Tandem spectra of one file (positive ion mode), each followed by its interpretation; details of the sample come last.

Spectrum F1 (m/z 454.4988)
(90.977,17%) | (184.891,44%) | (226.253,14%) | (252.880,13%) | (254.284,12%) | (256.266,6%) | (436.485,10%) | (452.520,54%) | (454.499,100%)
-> Ion formula C30H64NO+; adduct and structure open. A better scan would help confirm this. Eluted at 10.0 min.

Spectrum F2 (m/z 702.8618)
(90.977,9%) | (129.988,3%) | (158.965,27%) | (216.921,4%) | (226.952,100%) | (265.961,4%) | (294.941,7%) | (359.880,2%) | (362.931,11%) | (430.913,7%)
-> Reads as salt cluster ion (C7H14O21P2Na9+). A better scan would help confirm this. Eluted at 9.9 min.

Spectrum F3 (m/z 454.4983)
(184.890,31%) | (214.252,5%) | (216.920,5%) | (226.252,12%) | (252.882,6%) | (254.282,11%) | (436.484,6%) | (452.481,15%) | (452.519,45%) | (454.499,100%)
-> Ion formula C30H64NO+; adduct and structure open. A better scan would help confirm this. Eluted at 9.9 min.

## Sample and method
Listed for the study as a whole: Mus musculus, Trypanosoma cruzi
MS platform: impact
Sample: method: LC-MS C18 positive ESI, maXis Impact
